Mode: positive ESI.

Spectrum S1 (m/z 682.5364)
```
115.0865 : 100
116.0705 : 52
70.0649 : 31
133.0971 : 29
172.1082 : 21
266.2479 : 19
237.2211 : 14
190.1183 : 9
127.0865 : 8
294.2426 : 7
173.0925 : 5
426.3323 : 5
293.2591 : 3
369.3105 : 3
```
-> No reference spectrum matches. Tentative formulas, best first: C38H72N3O7+, score 0.16. By mass alone: 173.0925 C7H13N2O3+, 172.1082 C7H14N3O2+, 133.0971 C5H13N2O2+, 127.0865 C6H11N2O+, 116.0705 C5H10NO2+, 115.0865 C5H11N2O+, 70.0649 C4H8N+. Commonly read as 70.0649 (proline immonium), though other structures fit. tR 19.7 min.

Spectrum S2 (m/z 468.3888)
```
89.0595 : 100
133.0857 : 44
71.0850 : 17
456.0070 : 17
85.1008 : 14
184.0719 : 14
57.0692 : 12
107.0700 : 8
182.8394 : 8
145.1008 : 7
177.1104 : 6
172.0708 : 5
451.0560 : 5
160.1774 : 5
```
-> [M+NH4]+ of C24H50O7; a weak lead is Hexaethylene glycol monododecyl ether, CCCCCCCCCCCCOCCOCCOCCOCCOCCOCCO or something close to it. Confidence 0.52. tR 19.8 min.
Possible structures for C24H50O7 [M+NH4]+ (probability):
  Hexaethylene glycol monododecyl ether, CCCCCCCCCCCCOCCOCCOCCOCCOCCOCCO (45%)
  none of these (55%)
Peak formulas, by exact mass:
  57.0692 C4H9+
  71.0850 C5H11+
  85.1008 C6H13+
  107.0700 C4H11O3+
  145.1008 C11H13+

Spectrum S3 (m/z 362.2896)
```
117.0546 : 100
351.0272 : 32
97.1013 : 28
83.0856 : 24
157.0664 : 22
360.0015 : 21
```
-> Tentative composition C19H40NO5+. Confidence 0.73. tR 19.8 min.
Peak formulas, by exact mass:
  83.0856 C6H11+
  97.1013 C7H13+
  117.0546 C5H9O3+

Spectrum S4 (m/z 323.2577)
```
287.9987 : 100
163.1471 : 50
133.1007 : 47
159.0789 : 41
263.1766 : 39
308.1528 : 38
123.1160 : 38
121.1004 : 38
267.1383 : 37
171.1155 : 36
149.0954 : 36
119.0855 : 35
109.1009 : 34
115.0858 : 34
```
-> Tentative composition C20H35O3+. tR 19.8 min.

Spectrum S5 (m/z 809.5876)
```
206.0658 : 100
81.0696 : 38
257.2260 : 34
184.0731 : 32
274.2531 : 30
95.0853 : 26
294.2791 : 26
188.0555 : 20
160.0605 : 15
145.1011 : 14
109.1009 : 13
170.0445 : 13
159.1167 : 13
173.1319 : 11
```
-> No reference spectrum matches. No confident formula. By mass alone: 173.1319 C13H17+, 170.0445 C7H8NO4+, 160.0605 C6H10NO4+, 159.1167 C12H15+, 145.1011 C11H13+, 109.1009 C8H13+, 95.0853 C7H11+, 81.0696 C6H9+. tR 19.9 min.

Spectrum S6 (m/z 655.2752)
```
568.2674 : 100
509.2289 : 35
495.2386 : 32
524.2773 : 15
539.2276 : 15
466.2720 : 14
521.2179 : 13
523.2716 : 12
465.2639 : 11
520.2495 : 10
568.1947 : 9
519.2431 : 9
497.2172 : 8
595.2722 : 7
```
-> Tentative composition C36H39N4O8+. Confidence 0.68. tR 19.9 min.
Peak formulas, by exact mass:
  466.2720 C30H34N4O+•
  509.2289 C28H33N2O7+ (C8H6N2O lost)
  520.2495 C34H34NO4+ (C2H5N3O4 lost)
  524.2773 C32H36N4O3+•
  539.2276 C31H31N4O5+ (C5H8O3 lost)

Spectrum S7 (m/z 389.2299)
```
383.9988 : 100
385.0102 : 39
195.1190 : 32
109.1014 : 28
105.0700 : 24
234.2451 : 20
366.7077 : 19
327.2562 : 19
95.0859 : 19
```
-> Tentative composition C21H34NaO5+. This scan alone may not settle the call. tR 19.9 min.

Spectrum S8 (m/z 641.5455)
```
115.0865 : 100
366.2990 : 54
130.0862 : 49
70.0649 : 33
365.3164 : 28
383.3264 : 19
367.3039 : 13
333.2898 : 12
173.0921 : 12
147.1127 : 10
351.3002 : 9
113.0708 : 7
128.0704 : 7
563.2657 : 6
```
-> Ion C37H73N2O6+, likely [M+H]+ of C37H72N2O6; structure open. Confidence 0.77. tR 20.0 min.
Peak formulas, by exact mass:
  70.0649 C4H8N+
  113.0708 C5H9N2O+
  115.0865 C5H11N2O+
  128.0704 C6H10NO2+
  130.0862 C6H12NO2+
  147.1127 C6H15N2O2+
  173.0921 C7H13N2O3+
  333.2898 C21H37N2O+
  351.3002 C21H39N2O2+
  365.3164 C22H41N2O2+
  366.2990 C22H40NO3+
  383.3264 C22H43N2O3+

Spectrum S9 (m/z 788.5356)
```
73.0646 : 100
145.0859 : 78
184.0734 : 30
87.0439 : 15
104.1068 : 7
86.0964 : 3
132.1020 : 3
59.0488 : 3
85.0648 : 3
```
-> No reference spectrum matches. No confident formula. By mass alone: 145.0859 C7H13O3+, 104.1068 C5H14NO+, 87.0439 C4H7O2+, 73.0646 C4H9O+. tR 20.0 min.

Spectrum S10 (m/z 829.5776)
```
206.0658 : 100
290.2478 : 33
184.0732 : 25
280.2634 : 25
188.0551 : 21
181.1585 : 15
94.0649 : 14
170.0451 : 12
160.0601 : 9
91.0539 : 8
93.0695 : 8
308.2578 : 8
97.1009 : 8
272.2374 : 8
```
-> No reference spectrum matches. No confident formula. By mass alone: 170.0451 C7H8NO4+, 160.0601 C6H10NO4+, 97.1009 C7H13+, 94.0649 C6H8N+, 93.0695 C7H9+, 91.0539 C7H7+. tR 20.1 min.

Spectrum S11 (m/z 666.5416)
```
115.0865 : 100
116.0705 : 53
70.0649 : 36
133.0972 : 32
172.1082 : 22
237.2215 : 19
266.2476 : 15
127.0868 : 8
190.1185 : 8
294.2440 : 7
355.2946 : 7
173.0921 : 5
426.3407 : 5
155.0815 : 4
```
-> Tentative composition C38H72N3O6+. Confidence 0.61. tR 20.1 min.
Peak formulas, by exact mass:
  70.0649 C4H8N+
  115.0865 C5H11N2O+
  116.0705 C5H10NO2+
  127.0868 C6H11N2O+
  133.0972 C5H13N2O2+
  155.0815 C7H11N2O2+
  172.1082 C7H14N3O2+
  173.0921 C7H13N2O3+
  190.1185 C7H16N3O3+
  237.2215 C16H29O+
  266.2476 C17H32NO+
  355.2946 C20H39N2O3+

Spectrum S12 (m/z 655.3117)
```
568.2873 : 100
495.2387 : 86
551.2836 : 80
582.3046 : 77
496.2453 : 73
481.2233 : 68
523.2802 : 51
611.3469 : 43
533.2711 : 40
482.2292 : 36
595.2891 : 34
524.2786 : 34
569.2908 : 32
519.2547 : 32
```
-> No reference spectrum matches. No confident formula. tR 20.1 min.

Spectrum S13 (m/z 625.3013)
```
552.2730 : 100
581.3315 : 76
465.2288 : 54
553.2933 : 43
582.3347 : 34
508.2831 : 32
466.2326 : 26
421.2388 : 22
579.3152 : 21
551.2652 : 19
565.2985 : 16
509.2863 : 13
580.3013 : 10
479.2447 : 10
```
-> Ion C36H41N4O6+, likely [M+H]+ of C36H40N4O6; structure open. Confidence 0.80. tR 20.1 min.
Possible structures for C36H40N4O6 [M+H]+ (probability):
  C=CC1=C(C)C2=NC1=CC1=NC(=CC3=C(C)C(=C(O)O)C(=N3)C(CC(=O)OCC)=C3NC(=C2)C(C)C3CCC(=O)O)C(CC)=C1C (8%)
  CCC1=C(C)C2=CC3=C(C=CO)C(C)(O)C(=CC4=NC(=CC5=NC(=CC1=N2)C(C)=C5CCC(=O)OC)C(CCC(=O)OC)=C4C)N3 (6%)
  none of these (86%)
Peak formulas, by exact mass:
  421.2388 C28H29N4+
  465.2288 C29H29N4O2+ (C7H12O4 lost)
  479.2447 C30H31N4O2+ (C6H10O4 lost)
  551.2652 C33H35N4O4+ (C3H6O2 lost)
  552.2730 C35H38NO5+ (CH3N3O lost)

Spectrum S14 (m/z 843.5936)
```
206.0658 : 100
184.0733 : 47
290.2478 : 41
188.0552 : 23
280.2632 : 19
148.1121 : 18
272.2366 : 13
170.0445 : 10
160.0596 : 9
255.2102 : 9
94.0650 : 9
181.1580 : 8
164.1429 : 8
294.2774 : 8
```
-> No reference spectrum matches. No confident formula. By mass alone: 170.0445 C7H8NO4+, 164.1429 C11H18N+, 148.1121 C10H14N+, 94.0650 C6H8N+. tR 20.2 min.

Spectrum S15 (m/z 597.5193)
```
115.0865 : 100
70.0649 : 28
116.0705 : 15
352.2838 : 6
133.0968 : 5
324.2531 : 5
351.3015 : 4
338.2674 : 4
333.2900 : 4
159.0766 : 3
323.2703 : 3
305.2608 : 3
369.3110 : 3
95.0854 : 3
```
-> Ion C35H69N2O5+, likely [M+H]+ of C35H68N2O5; structure open. Confidence 0.98. tR 20.2 min.
Possible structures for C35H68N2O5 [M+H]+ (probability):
  CCCCCCCCCCCCC(CC(=O)NC(CCCN)C(=O)O)OC(=O)CCCCCCCCCCCC(C)C (in silico) (10%)
  CC(C)CCCCCCCCCCCC(=O)OC(CCCCCCCCCC(C)C)CC(=O)NC(CCCN)C(=O)O (in silico) (5%)
  CCCCCCCCCCCCCCC(=O)OC(CCCCCCC)CCCCCCC(=O)NC(CCCN)C(=O)O (3%)
  5-amino-2-(9-undecanoyloxynonadecanoylamino)pentanoic acid, CCCCCCCCCCC(=O)OC(CCCCCCCCCC)CCCCCCCC(=O)NC(CCCN)C(=O)O (3%)
  none of these (79%)
Peak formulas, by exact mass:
  70.0649 C4H8N+
  115.0865 C5H11N2O+
  116.0705 C5H10NO2+
  133.0968 C5H13N2O2+
  324.2531 C19H34NO3+
  352.2838 C21H38NO3+

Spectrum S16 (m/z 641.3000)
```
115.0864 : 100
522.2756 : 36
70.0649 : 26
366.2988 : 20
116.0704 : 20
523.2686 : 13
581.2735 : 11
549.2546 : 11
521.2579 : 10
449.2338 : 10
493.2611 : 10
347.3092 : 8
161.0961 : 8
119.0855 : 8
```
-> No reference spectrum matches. No confident formula. By mass alone: 119.0855 C9H11+, 116.0704 C5H10NO2+, 115.0864 C5H11N2O+, 70.0649 C4H8N+. Commonly read as 70.0649 (proline immonium), though other structures fit. tR 20.2 min.

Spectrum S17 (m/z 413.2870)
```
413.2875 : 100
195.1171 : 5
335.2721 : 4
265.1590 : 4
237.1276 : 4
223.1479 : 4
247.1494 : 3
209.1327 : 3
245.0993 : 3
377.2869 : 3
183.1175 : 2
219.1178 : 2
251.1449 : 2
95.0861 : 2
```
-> Ion formula C21H42NaO6+; adduct and structure open. This ion alone may not settle the call. tR 20.3 min.

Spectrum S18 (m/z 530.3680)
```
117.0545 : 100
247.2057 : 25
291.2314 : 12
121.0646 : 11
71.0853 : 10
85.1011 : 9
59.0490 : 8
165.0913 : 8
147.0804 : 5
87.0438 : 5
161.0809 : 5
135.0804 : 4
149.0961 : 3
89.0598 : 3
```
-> [M+NH4]+ of C28H48O8; a weak lead is CCCCCCCCCc1ccc(OCCOCCOCCOCCOCCOCC(=O)OC)cc1 or something close to it. Confidence 0.51. tR 20.3 min.
Possible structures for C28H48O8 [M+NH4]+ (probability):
  CCCCCCCCCc1ccc(OCCOCCOCCOCCOCCOCC(=O)OC)cc1 (27%)
  CCCCCCC(C)(C)c1ccc(OCCOCCOCCOCCOCCOCC(=O)OC)cc1 (in silico) (9%)
  none of these (64%)
Peak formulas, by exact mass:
  59.0490 C3H7O+
  71.0853 C5H11+
  85.1011 C6H13+
  87.0438 C4H7O2+
  117.0545 C5H9O3+
  121.0646 C8H9O+
  147.0804 C10H11O+
  161.0809 C7H13O4+
  165.0913 C10H13O2+
  247.2057 C17H27O+
  291.2314 C19H31O2+

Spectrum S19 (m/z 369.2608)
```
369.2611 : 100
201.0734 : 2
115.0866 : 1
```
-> Tentative composition C19H38NaO5+. This ion alone may not settle the call. Confidence 0.79. tR 20.4 min.
Peak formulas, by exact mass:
  201.0734 C7H14NaO5+ (C12H24 lost)
  369.2611 precursor

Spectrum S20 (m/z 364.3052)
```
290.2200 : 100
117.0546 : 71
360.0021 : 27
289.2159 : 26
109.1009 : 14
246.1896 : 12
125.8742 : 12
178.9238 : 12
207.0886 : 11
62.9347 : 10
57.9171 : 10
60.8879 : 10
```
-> Tentative composition C19H42NO5+. This scan alone may not settle the call. tR 20.4 min.

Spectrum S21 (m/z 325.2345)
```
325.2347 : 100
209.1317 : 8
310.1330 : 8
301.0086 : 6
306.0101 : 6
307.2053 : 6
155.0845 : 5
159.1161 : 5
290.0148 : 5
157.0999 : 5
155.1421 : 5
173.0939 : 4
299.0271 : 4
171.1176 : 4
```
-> Tentative composition C17H34NaO4+. This scan alone may not settle the call. tR 20.5 min.

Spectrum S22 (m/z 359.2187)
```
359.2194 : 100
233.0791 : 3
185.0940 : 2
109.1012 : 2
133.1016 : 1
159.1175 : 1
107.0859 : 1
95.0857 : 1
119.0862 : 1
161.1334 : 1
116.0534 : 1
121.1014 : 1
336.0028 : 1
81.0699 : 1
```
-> Tentative composition C20H32NaO4+. Confidence 0.82. tR 20.5 min.
Peak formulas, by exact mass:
  81.0699 C6H9+
  95.0857 C7H11+
  107.0859 C8H11+
  109.1012 C8H13+
  119.0862 C9H11+
  121.1014 C9H13+
  133.1016 C10H13+
  159.1175 C12H15+
  185.0940 C11H14NaO+ (C9H18O3 lost)
  233.0791 C11H14NaO4+ (C9H18 lost)
  359.2194 precursor

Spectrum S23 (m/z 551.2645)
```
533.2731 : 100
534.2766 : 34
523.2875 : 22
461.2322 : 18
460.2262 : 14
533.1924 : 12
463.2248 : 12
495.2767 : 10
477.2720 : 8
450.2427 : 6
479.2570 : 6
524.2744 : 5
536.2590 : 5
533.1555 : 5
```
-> Tentative composition C33H35N4O4+. This scan alone may not settle the call. tR 20.5 min.

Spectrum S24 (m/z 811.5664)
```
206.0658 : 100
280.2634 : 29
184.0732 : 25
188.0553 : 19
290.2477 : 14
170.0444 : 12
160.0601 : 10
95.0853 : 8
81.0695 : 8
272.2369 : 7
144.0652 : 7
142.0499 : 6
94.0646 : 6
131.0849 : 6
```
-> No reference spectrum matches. No confident formula. By mass alone: 170.0444 C7H8NO4+, 160.0601 C6H10NO4+, 144.0652 C6H10NO3+, 142.0499 C6H8NO3+, 95.0853 C7H11+, 94.0646 C6H8N+, 81.0695 C6H9+. tR 20.5 min.

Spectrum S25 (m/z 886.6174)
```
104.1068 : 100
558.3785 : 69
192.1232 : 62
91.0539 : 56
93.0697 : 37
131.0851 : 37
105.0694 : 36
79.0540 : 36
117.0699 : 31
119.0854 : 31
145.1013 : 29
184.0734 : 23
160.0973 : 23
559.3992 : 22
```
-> Tentative composition C55H84NO8+. tR 20.6 min.
Peak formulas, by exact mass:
  79.0540 C6H7+
  91.0539 C7H7+
  93.0697 C7H9+
  104.1068 C5H14NO+
  105.0694 C8H9+
  117.0699 C9H9+
  119.0854 C9H11+
  131.0851 C10H11+
  145.1013 C11H13+
  160.0973 C7H14NO3+
  184.0734 C9H12O4+•
  192.1232 C8H18NO4+
  558.3785 C33H52NO6+
  559.3992 C34H55O6+

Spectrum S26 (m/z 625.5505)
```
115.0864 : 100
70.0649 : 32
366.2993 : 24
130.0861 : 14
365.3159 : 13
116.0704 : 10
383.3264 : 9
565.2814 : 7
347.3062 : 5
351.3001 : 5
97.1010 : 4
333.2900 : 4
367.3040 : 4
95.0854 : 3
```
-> Ion C37H73N2O5+, likely [M+H]+ of C37H72N2O5; structure open. Confidence 0.97. tR 20.6 min.
Possible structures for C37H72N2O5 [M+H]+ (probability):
  Ornithine-containing lipid, CC(C)CCCCCCCCCCCC(=O)OC(CCCCCCCCCCCC(C)C)CC(=O)NC(CCCN)C(=O)O (14%)
  CCCCCCCCCCCCCCCC(=O)OC(CCCCCCCC)CCCCCCC(=O)NC(CCCN)C(=O)O (4%)
  none of these (82%)
Peak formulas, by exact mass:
  70.0649 C4H8N+
  97.1010 C7H13+
  115.0864 C5H11N2O+
  116.0704 C5H10NO2+
  130.0861 C6H12NO2+
  333.2900 C21H37N2O+
  351.3001 C21H39N2O2+
  365.3159 C22H41N2O2+
  366.2993 C22H40NO3+
  383.3264 C22H43N2O3+

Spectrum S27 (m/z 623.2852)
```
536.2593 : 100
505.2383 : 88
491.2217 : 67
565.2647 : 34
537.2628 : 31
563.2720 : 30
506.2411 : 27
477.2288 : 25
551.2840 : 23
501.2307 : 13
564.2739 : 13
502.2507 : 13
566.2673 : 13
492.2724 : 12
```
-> Tentative composition C36H39N4O6+. This scan alone may not settle the call. tR 20.7 min.

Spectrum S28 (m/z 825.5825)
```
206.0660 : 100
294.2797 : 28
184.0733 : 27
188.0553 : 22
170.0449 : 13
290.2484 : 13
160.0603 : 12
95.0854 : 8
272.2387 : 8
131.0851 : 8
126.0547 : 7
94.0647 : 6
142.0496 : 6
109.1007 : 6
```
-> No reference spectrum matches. No confident formula. By mass alone: 170.0449 C7H8NO4+, 160.0603 C6H10NO4+, 142.0496 C6H8NO3+, 131.0851 C10H11+, 126.0547 C6H8NO2+, 109.1007 C8H13+, 95.0854 C7H11+, 94.0647 C6H8N+. tR 20.8 min.

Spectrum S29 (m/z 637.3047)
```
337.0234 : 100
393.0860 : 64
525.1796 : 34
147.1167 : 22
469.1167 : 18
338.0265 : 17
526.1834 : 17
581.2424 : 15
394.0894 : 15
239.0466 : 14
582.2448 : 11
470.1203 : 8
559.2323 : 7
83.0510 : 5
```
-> Tentative composition C33H51O8P2+. Confidence 0.58. tR 20.9 min.
Possible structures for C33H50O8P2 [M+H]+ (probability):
  CC(C)(C)c1ccc(OP2(=O)OCC3(CO2)COP(=O)(Oc2ccc(C(C)(C)C)cc2C(C)(C)C)OC3)c(C(C)(C)C)c1 (47%)
  none of these (53%)
Peak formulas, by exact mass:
  147.1167 C11H15+
  239.0466 C11H12O4P+
  337.0234 C11H15O8P2+
  393.0860 C15H23O8P2+
  469.1167 C21H27O8P2+ (C12H24 lost)
  525.1796 C25H35O8P2+ (C8H16 lost)
  581.2424 C29H43O8P2+ (C4H8 lost)

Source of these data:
Source given for the study: environmental samples
MS platform: Q Exactive
Preparation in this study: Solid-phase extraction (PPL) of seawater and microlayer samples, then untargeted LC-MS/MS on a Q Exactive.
Setting: seaspray mesocosm
Material: total organic matter
Extract: solid-phase extraction (PPL)
Dataset: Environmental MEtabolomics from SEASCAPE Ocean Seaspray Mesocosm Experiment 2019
